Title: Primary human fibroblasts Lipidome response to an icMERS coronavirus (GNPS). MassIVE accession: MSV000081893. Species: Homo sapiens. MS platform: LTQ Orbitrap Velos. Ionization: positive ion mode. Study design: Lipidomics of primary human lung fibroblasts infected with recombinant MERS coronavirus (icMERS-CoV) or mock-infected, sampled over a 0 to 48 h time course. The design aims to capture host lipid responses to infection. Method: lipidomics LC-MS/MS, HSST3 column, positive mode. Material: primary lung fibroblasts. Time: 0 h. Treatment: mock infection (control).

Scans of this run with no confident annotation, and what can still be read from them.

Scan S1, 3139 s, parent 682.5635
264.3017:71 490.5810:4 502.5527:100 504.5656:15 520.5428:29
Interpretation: Composition C40H76NO7+; not identified further. A better scan would help confirm this.

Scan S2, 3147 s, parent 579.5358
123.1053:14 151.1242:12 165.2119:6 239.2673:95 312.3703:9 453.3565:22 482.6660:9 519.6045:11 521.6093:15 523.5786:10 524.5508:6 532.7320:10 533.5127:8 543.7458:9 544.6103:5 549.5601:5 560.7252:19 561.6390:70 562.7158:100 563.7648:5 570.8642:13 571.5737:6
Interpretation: Composition C37H71O4+; not identified further. A better scan would help confirm this.

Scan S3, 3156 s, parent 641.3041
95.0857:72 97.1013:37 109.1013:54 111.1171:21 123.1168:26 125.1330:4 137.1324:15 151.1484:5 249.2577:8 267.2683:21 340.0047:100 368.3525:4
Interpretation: Low-mass fragments fit 151.1484 C11H19+, 137.1324 C10H17+, 123.1168 C9H15+, 111.1171 C8H15+, 109.1013 C8H13+, 97.1013 C7H13+, 95.0857 C7H11+. Formula: undetermined. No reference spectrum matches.

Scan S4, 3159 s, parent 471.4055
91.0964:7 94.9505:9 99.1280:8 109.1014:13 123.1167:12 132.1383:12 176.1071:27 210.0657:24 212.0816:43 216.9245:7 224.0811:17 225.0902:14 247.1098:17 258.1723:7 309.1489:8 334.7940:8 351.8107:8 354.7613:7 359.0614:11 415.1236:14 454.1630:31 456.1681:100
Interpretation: Best ion formula, uncertain: C28H55O5+. A better scan would help confirm this.

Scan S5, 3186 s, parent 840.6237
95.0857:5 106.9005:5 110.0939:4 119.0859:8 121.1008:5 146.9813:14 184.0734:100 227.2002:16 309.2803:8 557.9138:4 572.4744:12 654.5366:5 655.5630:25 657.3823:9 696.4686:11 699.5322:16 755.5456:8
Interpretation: Low-mass fragments fit 119.0859 C9H11+, 95.0857 C7H11+. Formula: undetermined. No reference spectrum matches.

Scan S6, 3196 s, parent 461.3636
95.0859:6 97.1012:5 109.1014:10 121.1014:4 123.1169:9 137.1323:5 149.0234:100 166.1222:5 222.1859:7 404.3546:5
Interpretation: Likely formula C29H48O4 ([M+H]+, ion C29H49O4+). Likely class: Benzene and substituted derivatives. Estimated probability 0.87.
Annotated peaks: 95.0859 C7H11+ | 97.1012 C7H13+ | 109.1014 C8H13+ | 121.1014 C9H13+ | 123.1169 C9H15+ | 137.1323 C10H17+ | 149.0234 C8H5O3+
Structure candidates for C29H48O4 [M+H]+, most likely first: 19% 1-O-decyl 2-O-undecyl benzene-1,2-dicarboxylate, CCCCCCCCCCCOC(=O)c1ccccc1C(=O)OCCCCCCCCCC | 7% 2-henicosoxycarbonylbenzoic acid, CCCCCCCCCCCCCCCCCCCCCOC(=O)c1ccccc1C(=O)O | 3% 1-O-decyl 2-O-(9-methyldecyl) benzene-1,2-dicarboxylate, CCCCCCCCCCOC(=O)c1ccccc1C(=O)OCCCCCCCCC(C)C | 71% other

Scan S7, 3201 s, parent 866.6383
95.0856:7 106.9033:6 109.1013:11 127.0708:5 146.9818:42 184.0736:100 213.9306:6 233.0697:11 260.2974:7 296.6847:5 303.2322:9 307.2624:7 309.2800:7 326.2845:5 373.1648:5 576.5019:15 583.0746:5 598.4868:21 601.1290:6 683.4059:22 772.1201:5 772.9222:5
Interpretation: Low-mass fragments fit 109.1013 C8H13+, 95.0856 C7H11+. Formula: undetermined. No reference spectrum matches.

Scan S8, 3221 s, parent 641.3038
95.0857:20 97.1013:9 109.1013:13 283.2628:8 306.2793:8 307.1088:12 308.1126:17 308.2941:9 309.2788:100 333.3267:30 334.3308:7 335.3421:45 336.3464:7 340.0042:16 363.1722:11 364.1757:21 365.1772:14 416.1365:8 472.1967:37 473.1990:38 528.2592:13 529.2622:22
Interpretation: Low-mass fragments fit 109.1013 C8H13+, 97.1013 C7H13+, 95.0857 C7H11+. Formula: undetermined. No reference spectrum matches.

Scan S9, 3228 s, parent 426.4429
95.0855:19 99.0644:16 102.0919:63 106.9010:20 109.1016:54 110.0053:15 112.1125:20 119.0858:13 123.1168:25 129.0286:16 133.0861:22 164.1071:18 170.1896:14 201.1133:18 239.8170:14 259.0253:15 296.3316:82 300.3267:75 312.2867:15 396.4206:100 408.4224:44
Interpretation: Low-mass fragments fit 170.1896 C11H24N+, 123.1168 C9H15+, 119.0858 C9H11+, 112.1125 C7H14N+, 109.1016 C8H13+, 95.0855 C7H11+. Tentative formulas, best first: C26H56N3O+ (score 0.08, explains 60%). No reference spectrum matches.

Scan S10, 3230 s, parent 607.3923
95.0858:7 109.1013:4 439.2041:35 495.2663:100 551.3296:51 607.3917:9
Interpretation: Likely formula C38H55O4P ([M+H]+, ion C38H56O4P+). Estimated probability 0.81.
Annotated peaks: 95.0858 C7H11+ | 109.1013 C8H13+ | 439.2041 C26H32O4P+ | 495.2663 C30H40O4P+ | 551.3296 C34H48O4P+ loss of C4H8 | 607.3917 C38H56O4P+ (precursor)
Structure candidates for C38H55O4P [M+H]+, most likely first: 15% CC(C)(C)c1ccc(OP(=O)(Oc2ccc(C(C)(C)C)cc2C(C)(C)C)Oc2ccc(C(C)(C)C)cc2C(C)(C)C)cc1 (in silico) | 6% (2-tert-butylphenyl) bis(2,4-ditert-butylphenyl) phosphate, CC(C)(C)c1ccc(OP(=O)(Oc2ccccc2C(C)(C)C)Oc2ccc(C(C)(C)C)cc2C(C)(C)C)c(C(C)(C)C)c1 | 79% other

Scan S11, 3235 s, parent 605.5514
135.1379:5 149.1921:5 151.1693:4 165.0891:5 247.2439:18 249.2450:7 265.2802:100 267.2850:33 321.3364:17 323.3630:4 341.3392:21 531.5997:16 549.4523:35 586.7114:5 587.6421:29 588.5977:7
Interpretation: Best ion formula, uncertain: C39H73O4+.

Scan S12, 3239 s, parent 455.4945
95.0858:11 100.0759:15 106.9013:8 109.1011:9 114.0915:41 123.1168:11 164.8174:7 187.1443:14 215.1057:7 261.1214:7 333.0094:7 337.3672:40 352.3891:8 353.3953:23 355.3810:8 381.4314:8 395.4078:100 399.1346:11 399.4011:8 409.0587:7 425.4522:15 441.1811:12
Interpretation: Low-mass fragments fit 123.1168 C9H15+, 109.1011 C8H13+, 95.0858 C7H11+. Formula: undetermined. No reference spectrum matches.

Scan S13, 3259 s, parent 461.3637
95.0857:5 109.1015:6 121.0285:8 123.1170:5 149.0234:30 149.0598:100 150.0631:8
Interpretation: Best ion formula, uncertain: C29H49O4+. The call may need more than this one scan. Estimated probability 0.76.
Annotated peaks: 95.0857 C7H11+ | 109.1015 C8H13+ | 121.0285 C7H5O2+ | 123.1170 C9H15+ | 149.0234 C8H5O3+ | 149.0598 C9H9O2+

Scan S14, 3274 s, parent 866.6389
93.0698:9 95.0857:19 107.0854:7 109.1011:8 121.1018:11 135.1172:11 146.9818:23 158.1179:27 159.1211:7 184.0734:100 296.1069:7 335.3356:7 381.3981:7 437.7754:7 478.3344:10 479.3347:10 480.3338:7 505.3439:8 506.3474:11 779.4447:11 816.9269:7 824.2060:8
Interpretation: Low-mass fragments fit 135.1172 C10H15+, 121.1018 C9H13+, 109.1011 C8H13+, 107.0854 C8H11+, 95.0857 C7H11+, 93.0698 C7H9+. Formula: undetermined. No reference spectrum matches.

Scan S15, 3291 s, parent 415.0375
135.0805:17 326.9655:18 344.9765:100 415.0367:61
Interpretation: Likely inorganic or metal-containing ion. A better scan would help confirm this. Estimated probability 0.77.

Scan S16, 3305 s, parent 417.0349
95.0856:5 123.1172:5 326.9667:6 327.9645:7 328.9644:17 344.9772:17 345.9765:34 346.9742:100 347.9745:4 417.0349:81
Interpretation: Likely inorganic or metal-containing ion. Estimated probability 0.80.

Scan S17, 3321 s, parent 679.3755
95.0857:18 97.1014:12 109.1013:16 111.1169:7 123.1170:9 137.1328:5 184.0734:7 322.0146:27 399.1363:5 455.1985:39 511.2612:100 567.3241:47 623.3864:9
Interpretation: Low-mass fragments fit 137.1328 C10H17+, 123.1170 C9H15+, 111.1169 C8H15+, 109.1013 C8H13+, 97.1014 C7H13+, 95.0857 C7H11+. Formula: undetermined. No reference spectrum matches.

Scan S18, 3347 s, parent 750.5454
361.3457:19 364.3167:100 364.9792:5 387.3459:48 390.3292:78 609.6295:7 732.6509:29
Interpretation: Composition C43H77NO7P+; not identified further. Likely class: Glycerophospholipids. A better scan would help confirm this. Estimated probability 0.98.
Annotated peaks: 361.3457 C25H45O+ | 387.3459 C23H47O4+

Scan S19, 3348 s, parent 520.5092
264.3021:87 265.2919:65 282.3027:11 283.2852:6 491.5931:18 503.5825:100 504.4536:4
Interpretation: Composition C34H66NO2+; not identified further. A better scan would help confirm this. Much of the strong signal is not assigned to this ion.

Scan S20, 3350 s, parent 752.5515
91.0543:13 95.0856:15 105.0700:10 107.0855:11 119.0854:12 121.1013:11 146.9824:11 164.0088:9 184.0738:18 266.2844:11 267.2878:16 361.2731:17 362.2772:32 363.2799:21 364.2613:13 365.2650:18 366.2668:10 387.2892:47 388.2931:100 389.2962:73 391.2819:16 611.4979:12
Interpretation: Best ion formula, uncertain: C43H77NO7P+. The selected precursor is its M+2 isotope peak. Estimated probability 0.74.

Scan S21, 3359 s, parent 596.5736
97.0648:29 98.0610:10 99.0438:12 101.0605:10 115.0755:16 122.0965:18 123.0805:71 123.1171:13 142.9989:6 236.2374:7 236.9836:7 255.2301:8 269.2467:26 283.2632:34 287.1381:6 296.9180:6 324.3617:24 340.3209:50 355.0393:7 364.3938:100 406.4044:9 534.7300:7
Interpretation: Low-mass fragments fit 123.1171 C9H15+, 122.0965 C8H12N+, 101.0605 C5H9O2+, 98.0610 C5H8NO+. Formula: undetermined. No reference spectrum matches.

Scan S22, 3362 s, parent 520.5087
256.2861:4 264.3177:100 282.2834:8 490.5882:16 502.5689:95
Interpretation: Composition C34H66NO2+; not identified further. A better scan would help confirm this. Much of the strong signal is not assigned to this ion.
